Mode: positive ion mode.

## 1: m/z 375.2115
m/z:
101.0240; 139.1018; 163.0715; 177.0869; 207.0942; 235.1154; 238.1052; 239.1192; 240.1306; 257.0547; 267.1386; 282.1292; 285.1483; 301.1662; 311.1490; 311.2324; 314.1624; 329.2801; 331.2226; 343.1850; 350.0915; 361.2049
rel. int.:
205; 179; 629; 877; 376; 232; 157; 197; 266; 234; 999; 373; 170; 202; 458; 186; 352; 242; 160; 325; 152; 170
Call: Mass differences fit CH4O to 343.1850, CO2 to 331.2226. By mass alone: 101.0240 C4H5O3+. tR 3.0 min.

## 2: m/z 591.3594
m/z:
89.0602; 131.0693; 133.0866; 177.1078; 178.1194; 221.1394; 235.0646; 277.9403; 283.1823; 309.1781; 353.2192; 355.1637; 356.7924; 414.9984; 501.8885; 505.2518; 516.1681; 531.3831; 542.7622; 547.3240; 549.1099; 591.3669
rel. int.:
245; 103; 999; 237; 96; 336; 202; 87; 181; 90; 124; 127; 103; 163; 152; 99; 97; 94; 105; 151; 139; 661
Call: By mass alone: 133.0866 C6H13O3+, 89.0602 C4H9O2+. Commonly read as 133.0866 (polyethylene glycol unit), 89.0602 (polyethylene glycol unit), though other structures fit. tR 3.0 min.

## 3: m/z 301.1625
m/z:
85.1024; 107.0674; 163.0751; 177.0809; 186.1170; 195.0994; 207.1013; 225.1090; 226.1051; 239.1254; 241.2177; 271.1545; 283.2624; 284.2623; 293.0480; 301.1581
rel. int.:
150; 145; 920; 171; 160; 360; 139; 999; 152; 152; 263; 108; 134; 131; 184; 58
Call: Ion C11H21N6O4+, likely [M+H]+ of C11H20N6O4; structure open. tR 3.0 min.
Fragment ions: 301.1581 = precursor | 239.1254 = C9H15N6O2+ (C2H6O2 lost) | 226.1051 = C9H14N4O3+• | 225.1090 = C8H13N6O2+ (C3H8O2 lost) | 207.1013 = C10H13N3O2+• | 195.0994 = C7H11N6O+ (C4H10O3 lost)

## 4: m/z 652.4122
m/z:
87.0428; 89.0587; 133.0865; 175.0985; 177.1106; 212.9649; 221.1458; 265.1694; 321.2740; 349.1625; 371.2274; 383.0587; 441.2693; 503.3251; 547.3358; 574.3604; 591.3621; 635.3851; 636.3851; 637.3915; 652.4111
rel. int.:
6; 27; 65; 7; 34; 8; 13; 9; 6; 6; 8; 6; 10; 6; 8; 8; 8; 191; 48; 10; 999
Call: Best ion formula, uncertain: C28H62NO15+. This ion alone may not settle the call. tR 3.1 min.
Fragment ions: 652.4111 = precursor | 635.3851 = C28H59O15+ (NH3 lost) | 591.3621 = C26H55O14+ (C2H7NO lost) | 371.2274 = C16H35O9+ | 133.0865 = C6H13O3+ | 89.0587 = C4H9O2+

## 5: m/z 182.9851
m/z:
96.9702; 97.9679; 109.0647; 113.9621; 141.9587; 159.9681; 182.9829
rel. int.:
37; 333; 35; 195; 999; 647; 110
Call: Reads as inorganic or metal-containing ion. tR 3.1 min.

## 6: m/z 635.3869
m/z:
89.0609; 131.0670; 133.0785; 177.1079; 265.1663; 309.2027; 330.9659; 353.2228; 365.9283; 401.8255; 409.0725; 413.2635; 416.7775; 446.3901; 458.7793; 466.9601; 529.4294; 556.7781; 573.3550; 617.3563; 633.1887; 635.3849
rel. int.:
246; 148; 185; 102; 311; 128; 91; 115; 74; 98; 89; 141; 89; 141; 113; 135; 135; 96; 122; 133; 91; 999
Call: Best ion formula, uncertain: C28H59O15+. This scan alone may not settle the call. tR 3.1 min.

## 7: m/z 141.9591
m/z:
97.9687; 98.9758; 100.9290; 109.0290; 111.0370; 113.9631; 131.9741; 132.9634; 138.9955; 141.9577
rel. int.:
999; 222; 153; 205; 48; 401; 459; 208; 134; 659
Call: Reads as inorganic or metal-containing ion. tR 3.1 min.

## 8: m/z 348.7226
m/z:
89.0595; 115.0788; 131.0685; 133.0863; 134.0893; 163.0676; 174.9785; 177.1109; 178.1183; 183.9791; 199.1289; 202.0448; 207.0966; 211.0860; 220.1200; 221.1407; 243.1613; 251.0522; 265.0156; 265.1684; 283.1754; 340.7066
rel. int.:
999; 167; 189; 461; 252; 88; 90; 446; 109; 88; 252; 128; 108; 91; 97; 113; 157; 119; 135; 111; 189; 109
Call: By mass alone: 133.0863 C6H13O3+, 89.0595 C4H9O2+. Commonly read as 133.0863 (polyethylene glycol unit), 89.0595 (polyethylene glycol unit), though other structures fit. tR 3.1 min.

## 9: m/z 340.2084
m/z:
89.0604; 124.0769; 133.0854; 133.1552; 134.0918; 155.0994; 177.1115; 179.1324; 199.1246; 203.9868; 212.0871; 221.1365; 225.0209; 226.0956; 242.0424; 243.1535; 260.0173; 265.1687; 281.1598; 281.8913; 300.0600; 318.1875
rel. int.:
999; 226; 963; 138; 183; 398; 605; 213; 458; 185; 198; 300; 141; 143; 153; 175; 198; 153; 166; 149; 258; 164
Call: By mass alone: 89.0604 C4H9O2+. Commonly read as 89.0604 (polyethylene glycol unit), though other structures fit. tR 3.1 min.

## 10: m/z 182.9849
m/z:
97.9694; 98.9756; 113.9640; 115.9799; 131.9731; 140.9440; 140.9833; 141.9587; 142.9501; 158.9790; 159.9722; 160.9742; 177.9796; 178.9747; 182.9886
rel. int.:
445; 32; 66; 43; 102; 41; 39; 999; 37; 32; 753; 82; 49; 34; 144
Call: Reads as inorganic or metal-containing ion. tR 3.1 min.

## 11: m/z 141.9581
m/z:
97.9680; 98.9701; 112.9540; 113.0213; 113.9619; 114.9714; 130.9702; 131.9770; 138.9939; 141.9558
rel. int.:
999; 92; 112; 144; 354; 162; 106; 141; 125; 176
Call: Reads as inorganic or metal-containing ion. tR 3.1 min.

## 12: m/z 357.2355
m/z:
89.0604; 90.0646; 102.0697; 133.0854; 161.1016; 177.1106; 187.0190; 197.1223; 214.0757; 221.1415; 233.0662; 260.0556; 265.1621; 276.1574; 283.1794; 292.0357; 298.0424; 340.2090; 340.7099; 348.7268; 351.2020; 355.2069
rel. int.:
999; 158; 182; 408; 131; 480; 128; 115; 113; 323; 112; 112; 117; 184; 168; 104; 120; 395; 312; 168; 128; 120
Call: Mass differences fit NH3 to 340.2090. By mass alone: 89.0604 C4H9O2+. Commonly read as 89.0604 (polyethylene glycol unit), though other structures fit. tR 3.1 min.

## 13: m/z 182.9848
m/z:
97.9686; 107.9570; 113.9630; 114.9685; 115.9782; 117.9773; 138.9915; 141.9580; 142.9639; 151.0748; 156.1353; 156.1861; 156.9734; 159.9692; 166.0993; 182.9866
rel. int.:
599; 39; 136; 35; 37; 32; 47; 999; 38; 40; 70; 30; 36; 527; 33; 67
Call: Reads as inorganic or metal-containing ion. tR 3.2 min.

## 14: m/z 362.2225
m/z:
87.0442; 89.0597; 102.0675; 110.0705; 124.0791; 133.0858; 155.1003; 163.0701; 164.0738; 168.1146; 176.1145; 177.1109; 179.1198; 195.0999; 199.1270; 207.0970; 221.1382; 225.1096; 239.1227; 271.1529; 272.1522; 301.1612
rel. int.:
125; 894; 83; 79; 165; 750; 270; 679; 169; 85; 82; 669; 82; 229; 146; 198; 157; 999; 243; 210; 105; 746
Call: By mass alone: 110.0705 C5H8N3+, 89.0597 C4H9O2+, 87.0442 C4H7O2+. Commonly read as 89.0597 (polyethylene glycol unit), though other structures fit. tR 3.2 min.

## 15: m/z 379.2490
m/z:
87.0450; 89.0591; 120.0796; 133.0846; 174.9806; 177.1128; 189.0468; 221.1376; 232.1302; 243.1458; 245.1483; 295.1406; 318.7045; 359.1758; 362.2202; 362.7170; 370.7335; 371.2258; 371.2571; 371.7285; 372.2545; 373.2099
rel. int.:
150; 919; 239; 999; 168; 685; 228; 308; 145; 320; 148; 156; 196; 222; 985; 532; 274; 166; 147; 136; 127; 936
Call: Mass differences fit NH3 to 362.2202. By mass alone: 89.0591 C4H9O2+, 87.0450 C4H7O2+. Commonly read as 89.0591 (polyethylene glycol unit), though other structures fit. tR 3.2 min.

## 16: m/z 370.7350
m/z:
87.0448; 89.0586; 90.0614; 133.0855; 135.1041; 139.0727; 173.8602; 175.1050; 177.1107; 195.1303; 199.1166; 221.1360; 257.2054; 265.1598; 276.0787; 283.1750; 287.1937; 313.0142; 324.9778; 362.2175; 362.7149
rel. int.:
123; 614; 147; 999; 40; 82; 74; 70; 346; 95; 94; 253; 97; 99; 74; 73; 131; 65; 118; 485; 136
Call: By mass alone: 89.0586 C4H9O2+, 87.0448 C4H7O2+. Commonly read as 89.0586 (polyethylene glycol unit), though other structures fit. tR 3.2 min.

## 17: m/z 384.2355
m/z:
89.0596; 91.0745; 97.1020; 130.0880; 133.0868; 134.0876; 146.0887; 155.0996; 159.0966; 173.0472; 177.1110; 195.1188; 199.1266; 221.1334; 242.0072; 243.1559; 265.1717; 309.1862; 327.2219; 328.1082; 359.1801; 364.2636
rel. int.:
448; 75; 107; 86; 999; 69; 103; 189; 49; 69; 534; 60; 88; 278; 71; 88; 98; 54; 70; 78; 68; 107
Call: By mass alone: 133.0868 C6H13O3+, 97.1020 C7H13+, 91.0745 C4H11O2+, 89.0596 C4H9O2+. Commonly read as 133.0868 (polyethylene glycol unit), 89.0596 (polyethylene glycol unit), though other structures fit. tR 3.2 min.

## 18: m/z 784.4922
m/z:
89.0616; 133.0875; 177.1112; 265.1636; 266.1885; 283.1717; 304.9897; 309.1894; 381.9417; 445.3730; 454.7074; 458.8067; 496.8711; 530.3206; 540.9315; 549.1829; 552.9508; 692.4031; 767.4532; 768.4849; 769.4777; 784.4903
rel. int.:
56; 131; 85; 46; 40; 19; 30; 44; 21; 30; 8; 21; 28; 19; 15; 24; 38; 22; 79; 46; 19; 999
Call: Best ion formula, uncertain: C34H74NO18+. tR 3.2 min.

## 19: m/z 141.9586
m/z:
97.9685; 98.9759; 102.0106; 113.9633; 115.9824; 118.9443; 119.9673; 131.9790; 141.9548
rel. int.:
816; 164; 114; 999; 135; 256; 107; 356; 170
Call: Reads as inorganic or metal-containing ion. tR 3.3 min.

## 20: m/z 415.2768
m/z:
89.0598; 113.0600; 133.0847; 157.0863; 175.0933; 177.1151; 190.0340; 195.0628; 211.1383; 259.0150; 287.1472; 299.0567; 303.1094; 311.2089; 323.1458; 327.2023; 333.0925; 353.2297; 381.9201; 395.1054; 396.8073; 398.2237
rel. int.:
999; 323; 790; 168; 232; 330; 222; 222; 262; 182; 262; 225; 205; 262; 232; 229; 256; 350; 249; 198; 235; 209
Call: By mass alone: 157.0863 C8H13O3+, 113.0600 C6H9O2+, 89.0598 C4H9O2+. Commonly read as 89.0598 (polyethylene glycol unit), though other structures fit. tR 3.3 min.

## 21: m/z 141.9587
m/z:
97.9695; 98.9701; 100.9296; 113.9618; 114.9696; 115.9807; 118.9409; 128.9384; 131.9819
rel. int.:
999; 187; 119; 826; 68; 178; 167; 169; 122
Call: Reads as inorganic or metal-containing ion. tR 3.3 min.

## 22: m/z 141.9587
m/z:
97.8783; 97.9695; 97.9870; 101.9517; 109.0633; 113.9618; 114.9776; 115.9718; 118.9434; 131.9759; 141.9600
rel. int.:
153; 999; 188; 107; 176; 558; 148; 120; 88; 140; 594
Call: Reads as inorganic or metal-containing ion. tR 3.3 min.

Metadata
Source: Homo sapiens
Instrument: maXis
Study design: Saliva from children with severe dental caries and caries-free children was profiled by untargeted LC-MS/MS to check whether small-molecule profiles differ with oral health status. The results were compared with biosynthetic gene clusters predicted from oral metagenomes.
Method: C18 reverse phase, ESI positive, maXis
Extract: methanol-water (4:1)
Material: saliva
Dentition stage: Mixed
Clinical group: severe dental caries
Project: Children Saliva
Accession: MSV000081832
